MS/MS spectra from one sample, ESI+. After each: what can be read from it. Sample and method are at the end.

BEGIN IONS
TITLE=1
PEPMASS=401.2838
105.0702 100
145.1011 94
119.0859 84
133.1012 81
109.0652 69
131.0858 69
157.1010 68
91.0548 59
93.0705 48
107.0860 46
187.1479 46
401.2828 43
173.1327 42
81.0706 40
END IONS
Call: Formula candidates: C29H37O+ (96% of fragment height). If C29H37O+: peaks explained: 145.1011 C11H13+, 105.0702 C8H9+. Collision energy 27.5.

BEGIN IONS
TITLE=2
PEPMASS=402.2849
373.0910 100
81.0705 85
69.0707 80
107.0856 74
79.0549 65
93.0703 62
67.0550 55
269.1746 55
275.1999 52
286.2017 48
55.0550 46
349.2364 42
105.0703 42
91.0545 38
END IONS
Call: Tentative composition C21H40NO6+. (p = 0.86). Collision energy 27.5.

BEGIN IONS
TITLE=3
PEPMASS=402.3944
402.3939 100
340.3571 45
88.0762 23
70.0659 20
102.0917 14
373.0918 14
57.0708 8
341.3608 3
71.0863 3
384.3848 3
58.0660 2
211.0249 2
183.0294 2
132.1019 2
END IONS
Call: Assigned ions: 340.3571 C22H46NO+, 88.0762 C4H10NO+. Tentatively 2-[2-(2-hydroxyethoxy)ethyl-octadecylamino]ethanol, CCCCCCCCCCCCCCCCCCN(CCO)CCOCCO or a related isomer (C24H51NO3, [M+H]+). Class: Organonitrogen compounds. (p = 0.62). Collision energy 27.5.
Possible structures for C24H51NO3 [M+H]+ (probability): 2-[2-(2-hydroxyethoxy)ethyl-octadecylamino]ethanol, CCCCCCCCCCCCCCCCCCN(CCO)CCOCCO 62%; not listed 38%

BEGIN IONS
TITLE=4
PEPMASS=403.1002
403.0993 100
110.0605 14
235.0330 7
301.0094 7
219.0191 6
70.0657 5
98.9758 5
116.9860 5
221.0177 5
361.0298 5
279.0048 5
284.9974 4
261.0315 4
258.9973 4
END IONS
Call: By mass alone: 110.0605 C6H8NO+, 70.0657 C4H8N+. Collision energy 27.5.

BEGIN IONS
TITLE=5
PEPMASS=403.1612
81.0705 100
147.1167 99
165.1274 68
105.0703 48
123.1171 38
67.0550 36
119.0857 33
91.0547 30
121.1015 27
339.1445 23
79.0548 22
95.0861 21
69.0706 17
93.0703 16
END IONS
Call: Neutral losses: CH2O2 + H2O to 339.1445, C12H20O10 to 79.0548. By mass alone: 165.1274 C11H17O+, 147.1167 C11H15+, 123.1171 C9H15+, 105.0703 C8H9+, 81.0705 C6H9+. Formula candidates: C19H23N4O6+ (76% of fragment height); C18H27O10+ (77% of fragment height). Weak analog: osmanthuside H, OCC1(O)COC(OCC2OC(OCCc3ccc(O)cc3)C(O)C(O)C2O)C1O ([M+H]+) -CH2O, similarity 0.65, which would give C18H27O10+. Collision energy 27.5.

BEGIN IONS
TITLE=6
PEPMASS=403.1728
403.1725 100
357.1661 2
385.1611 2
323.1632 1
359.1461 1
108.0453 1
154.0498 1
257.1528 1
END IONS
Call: Fragments: 359.1461 C18H24NaO6+, 323.1632 C19H24NaO3+. Tentative composition C20H28NaO7+. Collision energy 27.5.

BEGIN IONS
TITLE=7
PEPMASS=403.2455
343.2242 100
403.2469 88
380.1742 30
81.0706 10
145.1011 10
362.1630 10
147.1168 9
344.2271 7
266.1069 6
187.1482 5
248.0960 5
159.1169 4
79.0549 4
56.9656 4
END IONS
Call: Neutral losses: C2H4O2 to 343.2242. Assigned ions: 343.2242 C20H32NaO3+, 147.1168 C11H15+, 145.1011 C11H13+, 81.0706 C6H9+. C22H36NaO5+; most likely C22H36O5 as [M+Na]+. No structure assigned. (p = 0.78). Collision energy 27.5.

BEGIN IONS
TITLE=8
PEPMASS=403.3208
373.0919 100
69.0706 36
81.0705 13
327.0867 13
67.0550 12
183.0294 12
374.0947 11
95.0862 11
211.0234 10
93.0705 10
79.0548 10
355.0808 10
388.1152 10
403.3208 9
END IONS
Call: Fragments: 95.0862 C7H11+, 81.0705 C6H9+, 69.0706 C5H9+, 67.0550 C5H7+. Tentative composition C26H43O3+. Collision energy 27.5.

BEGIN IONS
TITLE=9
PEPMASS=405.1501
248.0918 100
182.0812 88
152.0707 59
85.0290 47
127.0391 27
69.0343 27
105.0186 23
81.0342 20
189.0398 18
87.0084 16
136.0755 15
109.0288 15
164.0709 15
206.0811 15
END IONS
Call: Main product ions: 248.0918 C13H14NO4+, 182.0812 C9H12NO3+, 152.0707 C8H10NO2+, 127.0391 C6H7O3+, 85.0290 C4H5O2+, 69.0343 C4H5O+. C16H25N2O10+; most likely C16H21NO10 as [M+NH4]+. No structure assigned. (p = 0.78). Collision energy 27.5.

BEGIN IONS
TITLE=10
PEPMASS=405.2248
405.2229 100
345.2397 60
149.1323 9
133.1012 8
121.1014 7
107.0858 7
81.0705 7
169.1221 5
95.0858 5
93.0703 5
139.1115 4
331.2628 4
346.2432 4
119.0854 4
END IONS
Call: By mass alone: 149.1323 C11H17+, 133.1012 C10H13+, 121.1014 C9H13+, 107.0858 C8H11+, 81.0705 C6H9+. Formula candidates: C21H34NaO6+ (85% of fragment height). Collision energy 27.5.

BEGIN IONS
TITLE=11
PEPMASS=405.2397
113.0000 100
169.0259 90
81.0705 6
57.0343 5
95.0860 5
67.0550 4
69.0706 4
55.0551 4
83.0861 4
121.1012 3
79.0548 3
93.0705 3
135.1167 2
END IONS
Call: By mass alone: 81.0705 C6H9+. Formula candidates: C20H38O6P+ (78% of fragment height). Collision energy 27.5.

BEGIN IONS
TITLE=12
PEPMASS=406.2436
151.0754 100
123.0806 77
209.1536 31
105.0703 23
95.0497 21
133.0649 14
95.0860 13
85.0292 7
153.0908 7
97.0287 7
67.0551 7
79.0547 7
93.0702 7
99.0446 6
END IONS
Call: Main product ions: 209.1536 C13H21O2+, 151.0754 C9H11O2+, 133.0649 C9H9O+, 123.0806 C8H11O+, 105.0703 C8H9+, 95.0497 C6H7O+. Tentative composition C19H36NO8+. (p = 0.77). Collision energy 27.5.

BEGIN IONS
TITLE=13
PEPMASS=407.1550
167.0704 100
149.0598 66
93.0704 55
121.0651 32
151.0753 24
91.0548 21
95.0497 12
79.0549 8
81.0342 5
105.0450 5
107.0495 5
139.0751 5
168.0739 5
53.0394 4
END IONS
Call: Fragment formulas: 167.0704 C9H11O3+, 151.0753 C9H11O2+, 149.0598 C9H9O2+, 121.0651 C8H9O+, 93.0704 C7H9+, 91.0548 C7H7+. Tentatively 8-O-acetylharpagide, CC(=O)OC1(C)CC(O)C2(O)C=COC(OC3OC(CO)C(O)C(O)C3O)C12 or a related isomer (C17H26O11, [M+H]+). Class: Prenol lipids. (p = 0.50). Collision energy 27.5.
Possible structures for C17H26O11 [M+H]+ (probability): 8-O-acetylharpagide, CC(=O)OC1(C)CC(O)C2(O)C=COC(OC3OC(CO)C(O)C(O)C3O)C12 50%; CC(=O)OC1(C)C(O)C(O)C2C=COC(OC3OC(CO)C(O)C(O)C3O)C21 7%; not listed 43%

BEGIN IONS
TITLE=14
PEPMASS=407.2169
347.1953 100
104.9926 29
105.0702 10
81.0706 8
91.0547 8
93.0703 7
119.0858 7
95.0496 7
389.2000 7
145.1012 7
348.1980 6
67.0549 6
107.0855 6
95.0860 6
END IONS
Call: Neutral losses: C2H4O2 to 347.1953. By mass alone: 119.0858 C9H11+, 105.0702 C8H9+, 95.0496 C6H7O+, 93.0703 C7H9+, 91.0547 C7H7+. Formula candidates: C17H37NaO7P+ (66% of fragment height). Collision energy 27.5.

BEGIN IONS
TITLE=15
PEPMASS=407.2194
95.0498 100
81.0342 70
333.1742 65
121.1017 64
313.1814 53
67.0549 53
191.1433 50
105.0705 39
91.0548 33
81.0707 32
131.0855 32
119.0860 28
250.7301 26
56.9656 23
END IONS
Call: By mass alone: 131.0855 C10H11+, 121.1017 C9H13+, 105.0705 C8H9+, 95.0498 C6H7O+, 91.0548 C7H7+. Collision energy 27.5.

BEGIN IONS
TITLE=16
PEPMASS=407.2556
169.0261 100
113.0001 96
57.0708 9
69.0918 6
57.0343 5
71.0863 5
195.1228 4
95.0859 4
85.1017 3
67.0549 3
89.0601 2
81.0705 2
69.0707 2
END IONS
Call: Fragment formulas: 169.0261 C4H10O5P+, 113.0001 CH6O4P+. C20H40O6P+; most likely C20H39O6P as [M+H]+. No structure assigned. Class: Glycerophospholipids. (p = 0.81). Collision energy 27.5.
Possible structures (probability): CCCCCCCCCCCCCCCC(=O)OCC1COP(=O)(OC)O1 as [M+H]+ (in silico) 16%; CCCCCCCCCCCCCCCC(=O)OCC(O)COP(=O)(O)OC as [M+H-H2O]+ 9%; not listed 75%

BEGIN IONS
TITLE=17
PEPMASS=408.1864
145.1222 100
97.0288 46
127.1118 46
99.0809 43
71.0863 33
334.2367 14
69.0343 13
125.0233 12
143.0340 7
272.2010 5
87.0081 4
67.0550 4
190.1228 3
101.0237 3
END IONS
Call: Peaks explained: 145.1222 C8H17O2+, 127.1118 C8H15O+, 99.0809 C6H11O+, 97.0288 C5H5O2+. Tentative composition C17H30NO10+. (p = 0.80). Collision energy 27.5.

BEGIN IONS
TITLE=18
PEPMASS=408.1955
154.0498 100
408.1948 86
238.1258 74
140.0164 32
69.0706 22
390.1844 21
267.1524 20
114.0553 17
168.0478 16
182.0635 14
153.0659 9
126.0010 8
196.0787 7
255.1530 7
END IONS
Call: Neutral losses: H2O to 390.1844. Fragments: 390.1844 C20H28N3O3S+, 267.1524 C14H23N2OS+, 238.1258 C13H20NOS+, 154.0498 C7H8NO3+, 140.0164 C6H6NOS+, 69.0706 C5H9+. Tentative composition C20H30N3O4S+. (p = 0.65). Collision energy 27.5.

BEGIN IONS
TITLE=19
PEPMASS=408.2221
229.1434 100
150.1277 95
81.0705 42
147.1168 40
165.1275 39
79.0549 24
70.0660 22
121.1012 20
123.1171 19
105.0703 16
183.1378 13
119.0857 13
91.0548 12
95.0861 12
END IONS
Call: By mass alone: 165.1275 C11H17O+, 150.1277 C10H16N+, 147.1168 C11H15+, 121.1012 C9H13+, 81.0705 C6H9+. Formula candidates: C18H34NO9+ (74% of fragment height). Collision energy 27.5.

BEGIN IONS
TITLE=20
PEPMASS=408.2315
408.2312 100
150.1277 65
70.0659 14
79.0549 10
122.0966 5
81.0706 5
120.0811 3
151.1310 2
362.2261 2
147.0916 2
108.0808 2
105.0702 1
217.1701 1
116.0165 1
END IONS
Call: Fragments: 150.1277 C10H16N+, 70.0659 C4H8N+. C21H34N3O3S+; most likely C21H33N3O3S as [M+H]+. No structure assigned. (p = 0.84). Collision energy 27.5.
Possible structures for C21H33N3O3S [M+H]+ (probability): CSc1ccc(OCCC2(N)CC2C2CCN(C(=O)OC(C)(C)C)CC2)nc1 14%; CC(C)C(NS(=O)(=O)c1ccccc1)C(=O)NCC1CCCN2CCCCC12 5%; not listed 81%

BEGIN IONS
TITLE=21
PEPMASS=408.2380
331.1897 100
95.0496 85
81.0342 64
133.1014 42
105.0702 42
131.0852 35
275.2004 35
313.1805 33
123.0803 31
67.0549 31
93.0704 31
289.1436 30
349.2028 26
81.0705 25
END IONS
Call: Peaks explained: 133.1014 C10H13+, 95.0496 C6H7O+, 81.0342 C5H5O+. C22H34NO6+; most likely C22H30O6 as [M+NH4]+. No structure assigned. (p = 0.95). Collision energy 27.5.
Possible structures for C22H30O6 [M+NH4]+ (probability): CC(=O)OCC1C2C(CCC13CO3)OC(=O)CC(C)C2(C)CCc1ccoc1 19%; CC1CC23OCC45CCC(O)C(C1(C)CCc1ccoc1)C42COC(C)(O5)O3 7%; not listed 74%

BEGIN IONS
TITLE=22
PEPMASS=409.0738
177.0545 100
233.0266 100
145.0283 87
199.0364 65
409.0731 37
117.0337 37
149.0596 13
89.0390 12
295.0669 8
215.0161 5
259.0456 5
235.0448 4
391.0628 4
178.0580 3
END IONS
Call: Assigned ions: 233.0266 C6H10NaO8+, 199.0364 C10H8NaO3+, 177.0545 C10H9O3+, 149.0596 C9H9O2+, 145.0283 C9H5O2+, 117.0337 C8H5O+. [M+Na]+ of C16H18O11, probably O-Feruloylgalactaric acid, COc1cc(C=CC(=O)OC(C(=O)O)C(O)C(O)C(O)C(=O)O)ccc1O. Class: Organooxygen compounds. (p = 0.84). Collision energy 27.5.
Possible structures for C16H18O11 [M+Na]+ (probability): O-Feruloylgalactaric acid, COc1cc(C=CC(=O)OC(C(=O)O)C(O)C(O)C(O)C(=O)O)ccc1O 84%; not listed 16%

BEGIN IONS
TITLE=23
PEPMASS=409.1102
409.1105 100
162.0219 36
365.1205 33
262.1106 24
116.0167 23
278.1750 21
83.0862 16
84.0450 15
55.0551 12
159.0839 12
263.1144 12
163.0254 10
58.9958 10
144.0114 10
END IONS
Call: Neutral losses: CO2 to 365.1205. By mass alone: 84.0450 C4H6NO+, 83.0862 C6H11+. Collision energy 27.5.

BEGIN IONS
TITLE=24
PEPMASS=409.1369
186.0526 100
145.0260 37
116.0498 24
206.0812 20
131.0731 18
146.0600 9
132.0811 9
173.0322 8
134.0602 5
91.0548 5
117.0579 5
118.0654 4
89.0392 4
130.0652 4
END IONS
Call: Fragment formulas: 206.0812 C11H12NO3+, 186.0526 C9H7F3N+, 173.0322 C7H4F3N2+, 146.0600 C9H8NO+, 145.0260 C7H4F3+, 132.0811 C9H10N+. [M+H]+ of C20H19F3N2O4, probably Trifloxystrobin, CON=C(C(=O)OC)c1ccccc1CON=C(C)c1cccc(C(F)(F)F)c1. Class: Benzene and substituted derivatives. (p = 0.79). Collision energy 27.5.
Possible structures for C20H19F3N2O4 [M+H]+ (probability): Trifloxystrobin, CON=C(C(=O)OC)c1ccccc1CON=C(C)c1cccc(C(F)(F)F)c1 79%; not listed 21%

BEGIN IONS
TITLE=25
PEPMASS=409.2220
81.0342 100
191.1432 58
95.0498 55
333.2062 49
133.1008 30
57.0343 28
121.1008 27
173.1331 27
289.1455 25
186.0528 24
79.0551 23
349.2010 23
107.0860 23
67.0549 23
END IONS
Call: Neutral losses: C2H4O2 to 349.2010. Fragment formulas: 191.1432 C13H19O+, 81.0342 C5H5O+. C22H33O7+; most likely C22H32O7 as [M+H]+. No structure assigned. Class: Prenol lipids. (p = 0.83). Collision energy 27.5.
Possible structures for C22H32O7 [M+H]+ (probability): C=CC1(C)CC(=O)C2(O)C(C)(O1)C(OC(C)=O)C(O)C1C(C)(C)CCC(=O)C12C 37%; not listed 63%

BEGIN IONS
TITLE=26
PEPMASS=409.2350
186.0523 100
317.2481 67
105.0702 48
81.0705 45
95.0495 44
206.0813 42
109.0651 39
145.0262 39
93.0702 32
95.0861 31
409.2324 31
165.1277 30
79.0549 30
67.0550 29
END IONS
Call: By mass alone: 109.0651 C7H9O+, 105.0702 C8H9+, 95.0495 C6H7O+, 93.0702 C7H9+, 81.0705 C6H9+. Collision energy 27.5.

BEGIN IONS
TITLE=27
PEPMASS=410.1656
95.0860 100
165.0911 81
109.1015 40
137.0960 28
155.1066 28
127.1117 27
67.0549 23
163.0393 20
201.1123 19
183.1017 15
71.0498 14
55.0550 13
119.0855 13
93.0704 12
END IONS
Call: Tentative composition C16H28NO11+. (p = 0.63). Collision energy 27.5.

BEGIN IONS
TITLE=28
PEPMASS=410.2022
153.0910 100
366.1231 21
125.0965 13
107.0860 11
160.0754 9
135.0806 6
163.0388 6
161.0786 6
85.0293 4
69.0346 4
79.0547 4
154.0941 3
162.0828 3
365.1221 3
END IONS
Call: Assigned ions: 153.0910 C9H13O2+, 125.0965 C8H13O+. C17H32NO10+; most likely C17H28O10 as [M+NH4]+. No structure assigned. (p = 0.81). Collision energy 27.5.

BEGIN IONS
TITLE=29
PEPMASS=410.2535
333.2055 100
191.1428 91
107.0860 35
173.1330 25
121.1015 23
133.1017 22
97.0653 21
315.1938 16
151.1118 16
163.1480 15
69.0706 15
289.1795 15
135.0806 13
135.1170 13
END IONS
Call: Main product ions: 333.2055 C20H29O4+, 191.1428 C13H19O+, 107.0860 C8H11+. Tentative composition C22H36NO6+. (p = 0.86). Collision energy 27.5.

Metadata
Species named by the depositors: Leonurus japonicus
MS platform: Q Exactive
Title: Reference metabolome of Leonurus japonicus, several tissues, redundant spectra removed
